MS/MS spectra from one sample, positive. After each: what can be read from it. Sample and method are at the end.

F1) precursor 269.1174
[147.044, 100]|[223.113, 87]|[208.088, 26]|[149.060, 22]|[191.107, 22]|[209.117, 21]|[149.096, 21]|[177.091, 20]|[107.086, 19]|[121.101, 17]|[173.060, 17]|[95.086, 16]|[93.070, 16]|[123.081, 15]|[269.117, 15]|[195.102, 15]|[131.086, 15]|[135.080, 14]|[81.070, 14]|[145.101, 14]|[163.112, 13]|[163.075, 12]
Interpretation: The ion is C17H17O3+. This scan alone may not settle the call. Confidence 0.95. RT = 7.5 min.
Annotated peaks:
81.070: C6H9+
93.070: C7H9+
95.086: C7H11+
107.086: C8H11+
121.101: C9H13+
123.081: C8H11O+
131.086: C10H11+
135.080: C9H11O+
145.101: C11H13+
147.044: C9H7O2+
149.060: C9H9O2+
149.096: C10H13O+
163.075: C10H11O2+
173.060: C11H9O2+ (C6H8O lost)
177.091: C11H13O2+ (C6H4O lost)
208.088: C15H12O+•
223.113: C16H15O+ (CH2O2 lost)
269.117: C17H17O3+ (precursor)

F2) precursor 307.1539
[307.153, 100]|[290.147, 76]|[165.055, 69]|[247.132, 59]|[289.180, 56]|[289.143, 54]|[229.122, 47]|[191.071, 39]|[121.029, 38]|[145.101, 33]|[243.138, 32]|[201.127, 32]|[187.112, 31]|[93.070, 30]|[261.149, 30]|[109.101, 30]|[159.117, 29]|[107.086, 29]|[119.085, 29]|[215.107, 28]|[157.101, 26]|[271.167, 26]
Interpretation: Best ion formula, uncertain: C17H23O5+. Confidence 0.89. RT = 7.5 min.
Annotated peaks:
93.070: C7H9+
107.086: C8H11+
109.101: C8H13+
119.085: C9H11+
121.029: C7H5O2+
145.101: C11H13+
157.101: C12H13+
159.117: C12H15+
165.055: C9H9O3+
187.112: C13H15O+
191.071: C11H11O3+
201.127: C14H17O+
215.107: C14H15O2+ (C3H8O3 lost)
229.122: C15H17O2+ (C2H6O3 lost)
243.138: C16H19O2+ (CH2O2 + H2O lost)
247.132: C15H19O3+ (C2H4O2 lost)
261.149: C16H21O3+ (CH2O2 lost)
289.143: C17H21O4+ (H2O lost)
307.153: C17H23O5+ (precursor)

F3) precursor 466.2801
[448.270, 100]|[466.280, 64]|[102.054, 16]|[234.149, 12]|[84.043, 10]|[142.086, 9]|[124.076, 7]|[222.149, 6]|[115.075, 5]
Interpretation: Ion C25H40NO7+, likely [M+H]+ of C25H39NO7; structure open. Confidence 0.70. RT = 7.8 min.
Annotated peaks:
84.043: C4H6NO+
115.075: C6H11O2+
124.076: C7H10NO+
142.086: C7H12NO2+
222.149: C13H20NO2+
234.149: C14H20NO2+
448.270: C25H38NO6+ (H2O lost)
466.280: C25H40NO7+ (precursor)

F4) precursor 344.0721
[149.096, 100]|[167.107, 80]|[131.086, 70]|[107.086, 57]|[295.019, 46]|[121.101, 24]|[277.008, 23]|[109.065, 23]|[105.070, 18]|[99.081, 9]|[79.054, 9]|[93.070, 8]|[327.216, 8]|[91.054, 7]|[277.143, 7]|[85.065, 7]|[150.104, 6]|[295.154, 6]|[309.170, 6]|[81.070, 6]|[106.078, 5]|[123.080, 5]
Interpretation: By mass alone: 131.086 C10H11+, 123.080 C8H11O+, 121.101 C9H13+, 109.065 C7H9O+, 107.086 C8H11+, 105.070 C8H9+, 99.081 C6H11O+, 93.070 C7H9+, 91.054 C7H7+, 85.065 C5H9O+, 81.070 C6H9+, 79.054 C6H7+. Tentative formulas, best first: C15H19ClNO4S+ 0.10. RT = 8.0 min

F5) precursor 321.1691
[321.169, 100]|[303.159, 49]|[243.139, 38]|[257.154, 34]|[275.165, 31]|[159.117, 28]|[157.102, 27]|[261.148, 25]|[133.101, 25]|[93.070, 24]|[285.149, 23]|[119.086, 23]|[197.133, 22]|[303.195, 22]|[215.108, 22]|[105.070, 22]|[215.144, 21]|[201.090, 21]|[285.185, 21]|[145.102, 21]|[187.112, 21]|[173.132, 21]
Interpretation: Ion C18H25O5+, likely [M+H]+ of C18H24O5; structure open. Confidence 0.88. RT = 7.8 min.
Annotated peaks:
93.070: C7H9+
105.070: C8H9+
119.086: C9H11+
133.101: C10H13+
145.102: C11H13+
157.102: C12H13+
159.117: C12H15+
173.132: C13H17+
187.112: C13H15O+
197.133: C15H17+
243.139: C16H19O2+ (C2H6O3 lost)
257.154: C17H21O2+ (CH2O2 + H2O lost)
261.148: C16H21O3+ (C2H4O2 lost)
275.165: C17H23O3+ (CH2O2 lost)
285.149: C18H21O3+ (2 H2O lost)
303.159: C18H23O4+ (H2O lost)
321.169: C18H25O5+ (precursor)

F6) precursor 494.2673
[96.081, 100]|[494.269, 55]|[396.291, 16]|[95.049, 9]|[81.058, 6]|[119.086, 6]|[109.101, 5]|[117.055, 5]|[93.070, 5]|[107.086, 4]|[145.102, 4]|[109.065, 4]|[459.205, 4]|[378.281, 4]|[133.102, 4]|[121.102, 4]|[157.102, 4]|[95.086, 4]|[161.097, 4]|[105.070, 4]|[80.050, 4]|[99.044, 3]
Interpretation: Neutral losses: H3PO4 to 396.291. By mass alone: 119.086 C9H11+, 109.101 C8H13+, 96.081 C6H10N+, 95.049 C6H7O+. RT = 7.7 min

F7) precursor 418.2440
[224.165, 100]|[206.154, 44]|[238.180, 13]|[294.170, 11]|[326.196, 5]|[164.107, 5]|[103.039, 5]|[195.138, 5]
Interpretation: Best ion formula, uncertain: C20H36NO8+. Confidence 0.74. RT = 7.9 min.
Annotated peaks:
103.039: C4H7O3+
164.107: C10H14NO+
195.138: C12H19O2+
206.154: C13H20NO+
224.165: C13H22NO2+
238.180: C14H24NO2+
326.196: C17H28NO5+ (C3H8O3 lost)

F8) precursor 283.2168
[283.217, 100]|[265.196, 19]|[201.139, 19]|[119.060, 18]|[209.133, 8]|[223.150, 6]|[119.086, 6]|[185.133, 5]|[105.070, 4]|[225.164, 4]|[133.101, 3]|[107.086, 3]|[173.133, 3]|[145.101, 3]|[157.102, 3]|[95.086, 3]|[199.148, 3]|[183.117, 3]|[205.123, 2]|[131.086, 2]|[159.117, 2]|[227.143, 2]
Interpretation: Ion C19H27N2+, likely [M+H]+ of C19H26N2; structure open. This scan alone may not settle the call. Confidence 0.81. RT = 7.7 min.
Annotated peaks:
95.086: C7H11+
105.070: C8H9+
107.086: C8H11+
119.060: C7H7N2+
119.086: C9H11+
131.086: C10H11+
133.101: C10H13+
145.101: C11H13+
157.102: C12H13+
159.117: C12H15+
173.133: C13H17+
183.117: C14H15+
185.133: C14H17+ (C5H10N2 lost)
199.148: C15H19+ (C4H8N2 lost)
201.139: C13H17N2+ (C6H10 lost)
209.133: C16H17+ (C3H10N2 lost)
225.164: C17H21+ (C2H6N2 lost)
283.217: C19H27N2+ (precursor)

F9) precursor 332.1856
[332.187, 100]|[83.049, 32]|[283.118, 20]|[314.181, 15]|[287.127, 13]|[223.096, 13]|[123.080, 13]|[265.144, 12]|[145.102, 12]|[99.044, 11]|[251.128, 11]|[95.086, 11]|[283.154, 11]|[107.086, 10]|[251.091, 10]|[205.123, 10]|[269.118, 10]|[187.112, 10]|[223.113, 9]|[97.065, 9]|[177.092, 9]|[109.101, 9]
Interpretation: Best ion formula, uncertain: C19H26NO4+. Confidence 0.59. RT = 7.6 min.
Annotated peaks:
83.049: C5H7O+
95.086: C7H11+
97.065: C6H9O+
99.044: C5H7O2+
107.086: C8H11+
109.101: C8H13+
123.080: C8H11O+
145.102: C11H13+
177.092: C11H13O2+
187.112: C13H15O+
205.123: C13H17O2+
223.096: C12H15O4+
223.113: C16H15O+
251.128: C14H19O4+ (C5H7N lost)
265.144: C15H21O4+ (C4H5N lost)
269.118: C17H17O3+ (C2H9NO lost)
332.187: C19H26NO4+ (precursor)

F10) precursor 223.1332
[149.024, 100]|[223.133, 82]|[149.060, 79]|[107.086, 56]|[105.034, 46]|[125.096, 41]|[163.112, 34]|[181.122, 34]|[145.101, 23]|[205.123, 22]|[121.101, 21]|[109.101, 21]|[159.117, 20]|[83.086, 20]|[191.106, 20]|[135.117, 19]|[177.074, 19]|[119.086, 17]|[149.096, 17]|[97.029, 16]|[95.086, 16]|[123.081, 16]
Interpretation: Ion C13H19O3+, likely [M+H]+ of C13H18O3; structure open. Confidence 0.77. RT = 7.9 min.
Annotated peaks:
83.086: C6H11+
95.086: C7H11+
97.029: C5H5O2+
105.034: C7H5O+
107.086: C8H11+
109.101: C8H13+
119.086: C9H11+
121.101: C9H13+
123.081: C8H11O+
125.096: C8H13O+ (C5H6O2 lost)
135.117: C10H15+ (C3H4O3 lost)
145.101: C11H13+ (C2H6O3 lost)
149.060: C9H9O2+ (C4H10O lost)
149.096: C10H13O+ (C3H6O2 lost)
159.117: C12H15+ (CH2O2 + H2O lost)
163.112: C11H15O+ (C2H4O2 lost)
181.122: C11H17O2+ (C2H2O lost)
191.106: C12H15O2+ (CH4O lost)
205.123: C13H17O2+ (H2O lost)
223.133: C13H19O3+ (precursor)

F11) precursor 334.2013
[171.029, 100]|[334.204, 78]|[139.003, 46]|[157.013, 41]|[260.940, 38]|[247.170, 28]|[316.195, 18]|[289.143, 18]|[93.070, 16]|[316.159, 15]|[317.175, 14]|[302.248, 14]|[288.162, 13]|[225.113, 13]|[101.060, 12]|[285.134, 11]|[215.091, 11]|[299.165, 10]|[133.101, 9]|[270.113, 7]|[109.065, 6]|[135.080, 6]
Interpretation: Neutral losses: NH3 to 317.175, H2O + NH3 to 299.165, C2H7N to 289.143. By mass alone: 135.080 C9H11O+, 109.065 C7H9O+, 101.060 C5H9O2+, 93.070 C7H9+. RT = 7.8 min

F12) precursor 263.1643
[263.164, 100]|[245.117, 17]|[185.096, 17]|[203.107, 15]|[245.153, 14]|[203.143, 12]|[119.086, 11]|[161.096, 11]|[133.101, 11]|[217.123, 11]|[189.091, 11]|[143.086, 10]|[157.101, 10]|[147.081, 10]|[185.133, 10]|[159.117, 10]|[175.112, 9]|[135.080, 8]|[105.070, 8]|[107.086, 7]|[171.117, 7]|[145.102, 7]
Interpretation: The ion is C16H23O3+. Confidence 1.00. RT = 7.6 min.
Annotated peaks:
105.070: C8H9+
107.086: C8H11+
119.086: C9H11+
133.101: C10H13+
135.080: C9H11O+
143.086: C11H11+
145.102: C11H13+
147.081: C10H11O+
157.101: C12H13+
159.117: C12H15+
161.096: C11H13O+
171.117: C13H15+ (C3H8O3 lost)
175.112: C12H15O+ (C4H8O2 lost)
185.096: C13H13O+ (C3H10O2 lost)
185.133: C14H17+ (C2H6O3 lost)
189.091: C12H13O2+ (C4H10O lost)
203.107: C13H15O2+ (C3H8O lost)
203.143: C14H19O+ (C2H4O2 lost)
217.123: C14H17O2+ (C2H6O lost)
245.153: C16H21O2+ (H2O lost)
263.164: C16H23O3+ (precursor)

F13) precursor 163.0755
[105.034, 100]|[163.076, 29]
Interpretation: The ion is C10H11O2+. This scan alone may not settle the call. Confidence 0.98. RT = 7.4 min.
Annotated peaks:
105.034: C7H5O+ (C3H6O lost)
163.076: C10H11O2+ (precursor)

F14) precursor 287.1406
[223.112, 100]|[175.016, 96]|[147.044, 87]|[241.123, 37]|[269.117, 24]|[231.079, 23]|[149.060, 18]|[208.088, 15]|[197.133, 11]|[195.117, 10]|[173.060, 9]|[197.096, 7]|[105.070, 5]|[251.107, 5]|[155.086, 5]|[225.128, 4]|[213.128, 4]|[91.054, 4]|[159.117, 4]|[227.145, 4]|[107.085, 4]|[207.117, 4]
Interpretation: Best ion formula, uncertain: C14H24O4P+. RT = 7.6 min

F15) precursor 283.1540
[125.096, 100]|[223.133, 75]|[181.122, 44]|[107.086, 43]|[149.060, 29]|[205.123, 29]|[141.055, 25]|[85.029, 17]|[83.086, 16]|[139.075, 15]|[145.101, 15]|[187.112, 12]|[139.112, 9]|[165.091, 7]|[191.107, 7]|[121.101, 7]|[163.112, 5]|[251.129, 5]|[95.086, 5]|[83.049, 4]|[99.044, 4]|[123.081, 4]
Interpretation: Ion C15H23O5+, likely [M+H]+ of C15H22O5; structure open. Confidence 0.89. RT = 7.9 min.
Annotated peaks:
83.049: C5H7O+
83.086: C6H11+
85.029: C4H5O2+
95.086: C7H11+
99.044: C5H7O2+
107.086: C8H11+
121.101: C9H13+
123.081: C8H11O+
125.096: C8H13O+
139.075: C8H11O2+
139.112: C9H15O+
141.055: C7H9O3+
145.101: C11H13+
149.060: C9H9O2+
163.112: C11H15O+
165.091: C10H13O2+
181.122: C11H17O2+
187.112: C13H15O+ (C2H8O4 lost)
191.107: C12H15O2+ (C3H8O3 lost)
205.123: C13H17O2+ (C2H6O3 lost)
223.133: C13H19O3+ (C2H4O2 lost)

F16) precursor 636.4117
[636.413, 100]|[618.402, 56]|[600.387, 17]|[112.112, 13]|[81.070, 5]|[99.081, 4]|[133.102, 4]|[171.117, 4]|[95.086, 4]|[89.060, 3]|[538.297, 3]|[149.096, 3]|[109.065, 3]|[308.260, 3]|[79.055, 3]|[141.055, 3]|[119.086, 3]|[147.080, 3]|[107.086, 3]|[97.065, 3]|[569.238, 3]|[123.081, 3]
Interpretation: Best ion formula, uncertain: C35H58NO9+. Confidence 0.81. RT = 7.4 min.
Annotated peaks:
79.055: C6H7+
81.070: C6H9+
95.086: C7H11+
97.065: C6H9O+
99.081: C6H11O+
107.086: C8H11+
109.065: C7H9O+
112.112: C7H14N+
119.086: C9H11+
123.081: C8H11O+
133.102: C10H13+
141.055: C7H9O3+
147.080: C10H11O+
149.096: C10H13O+
171.117: C13H15+
618.402: C35H56NO8+ (H2O lost)
636.413: C35H58NO9+ (precursor)

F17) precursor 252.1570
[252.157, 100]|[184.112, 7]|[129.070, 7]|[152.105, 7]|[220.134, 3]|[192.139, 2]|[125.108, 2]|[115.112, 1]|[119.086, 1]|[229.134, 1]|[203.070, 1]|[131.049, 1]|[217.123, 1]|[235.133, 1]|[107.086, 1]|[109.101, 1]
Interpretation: Best ion formula, uncertain: C12H23NNaO3+. Confidence 0.60. RT = 7.8 min.
Annotated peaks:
107.086: C8H11+
109.101: C8H13+
115.112: C7H15O+
119.086: C9H11+
129.070: C10H9+
152.105: C7H15NNaO+
192.139: C12H18NO+ (H5NaO2 lost)
252.157: C12H23NNaO3+ (precursor)

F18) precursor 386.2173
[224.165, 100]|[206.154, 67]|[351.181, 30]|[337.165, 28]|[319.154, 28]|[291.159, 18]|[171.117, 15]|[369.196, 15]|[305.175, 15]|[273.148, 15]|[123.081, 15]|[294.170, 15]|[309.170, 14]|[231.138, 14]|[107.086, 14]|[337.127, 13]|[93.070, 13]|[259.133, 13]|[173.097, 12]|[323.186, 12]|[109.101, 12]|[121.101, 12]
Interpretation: Ion C19H32NO7+, likely [M+H]+ of C19H31NO7; structure open. Confidence 0.89. RT = 7.8 min.
Annotated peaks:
93.070: C7H9+
107.086: C8H11+
109.101: C8H13+
121.101: C9H13+
123.081: C8H11O+
171.117: C13H15+
173.097: C12H13O+
206.154: C13H20NO+
224.165: C13H22NO2+
259.133: C16H19O3+
273.148: C17H21O3+
291.159: C17H23O4+ (C2H9NO3 lost)
294.170: C16H24NO4+ (C3H8O3 lost)
305.175: C18H25O4+ (CH7NO3 lost)
309.170: C17H25O5+ (C2H7NO2 lost)
319.154: C18H23O5+ (CH9NO2 lost)
323.186: C18H27O5+ (CH5NO2 lost)
337.165: C18H25O6+ (CH7NO lost)
351.181: C19H27O6+ (H2O + NH3 lost)

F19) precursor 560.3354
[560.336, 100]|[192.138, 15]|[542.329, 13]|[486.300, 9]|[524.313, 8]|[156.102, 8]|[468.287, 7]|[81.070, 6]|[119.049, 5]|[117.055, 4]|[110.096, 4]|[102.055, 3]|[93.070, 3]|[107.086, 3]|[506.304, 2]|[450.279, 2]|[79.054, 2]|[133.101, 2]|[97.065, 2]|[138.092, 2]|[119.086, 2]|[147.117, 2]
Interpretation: Neutral losses: 2 H2O to 524.313, 3 H2O to 506.304. By mass alone: 156.102 C8H14NO2+, 147.117 C11H15+, 133.101 C10H13+, 119.086 C9H11+, 117.055 C5H9O3+, 110.096 C7H12N+, 107.086 C8H11+, 102.055 C4H8NO2+, 97.065 C6H9O+, 93.070 C7H9+, 81.070 C6H9+, 79.054 C6H7+. RT = 7.8 min

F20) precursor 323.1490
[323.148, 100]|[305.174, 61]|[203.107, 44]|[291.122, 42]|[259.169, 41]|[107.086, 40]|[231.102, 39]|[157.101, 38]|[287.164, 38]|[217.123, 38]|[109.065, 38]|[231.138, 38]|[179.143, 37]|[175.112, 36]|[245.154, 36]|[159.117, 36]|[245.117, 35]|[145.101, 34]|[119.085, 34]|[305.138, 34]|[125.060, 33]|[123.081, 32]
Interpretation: Best ion formula, uncertain: C17H23O6+. Confidence 0.63. RT = 7.6 min.
Annotated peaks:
107.086: C8H11+
109.065: C7H9O+
119.085: C9H11+
123.081: C8H11O+
125.060: C7H9O2+
145.101: C11H13+
157.101: C12H13+
159.117: C12H15+
175.112: C12H15O+
179.143: C12H19O+
203.107: C13H15O2+
217.123: C14H17O2+
231.102: C14H15O3+ (C3H8O3 lost)
231.138: C15H19O2+ (C2H4O4 lost)
245.117: C15H17O3+ (C2H6O3 lost)
245.154: C16H21O2+ (CH2O4 lost)
291.122: C16H19O5+ (CH4O lost)
305.138: C17H21O5+ (H2O lost)
323.148: C17H23O6+ (precursor)

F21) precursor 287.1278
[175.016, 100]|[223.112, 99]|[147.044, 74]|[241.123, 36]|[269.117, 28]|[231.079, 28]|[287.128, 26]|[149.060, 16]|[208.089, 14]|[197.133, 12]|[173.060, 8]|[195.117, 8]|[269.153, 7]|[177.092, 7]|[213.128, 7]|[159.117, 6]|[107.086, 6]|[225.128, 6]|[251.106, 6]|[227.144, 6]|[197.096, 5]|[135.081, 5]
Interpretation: The ion is C17H19O4+. Confidence 1.00. RT = 7.6 min.
Annotated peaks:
107.086: C8H11+
135.081: C9H11O+
147.044: C9H7O2+
149.060: C9H9O2+
159.117: C12H15+
173.060: C11H9O2+
177.092: C11H13O2+
195.117: C15H15+ (C2H4O4 lost)
197.096: C14H13O+ (C3H6O3 lost)
197.133: C15H17+ (C2H2O4 lost)
208.089: C15H12O+•
213.128: C15H17O+ (C2H2O3 lost)
223.112: C16H15O+ (CH2O2 + H2O lost)
225.128: C16H17O+ (CH2O3 lost)
241.123: C16H17O2+ (CH2O2 lost)
251.106: C17H15O2+ (2 H2O lost)
269.117: C17H17O3+ (H2O lost)
287.128: C17H19O4+ (precursor)

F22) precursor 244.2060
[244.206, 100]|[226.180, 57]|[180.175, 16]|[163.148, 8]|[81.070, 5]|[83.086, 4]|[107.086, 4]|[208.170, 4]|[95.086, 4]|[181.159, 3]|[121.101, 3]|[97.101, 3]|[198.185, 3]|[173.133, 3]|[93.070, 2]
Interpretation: By mass alone: 163.148 C12H19+, 121.101 C9H13+, 107.086 C8H11+, 95.086 C7H11+, 83.086 C6H11+, 81.070 C6H9+. RT = 7.4 min

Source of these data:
Organism listed for the study: Coral reef
Material: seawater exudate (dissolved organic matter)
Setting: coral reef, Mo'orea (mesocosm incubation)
Study: IIN - Coral Reef Metabolites Moorea
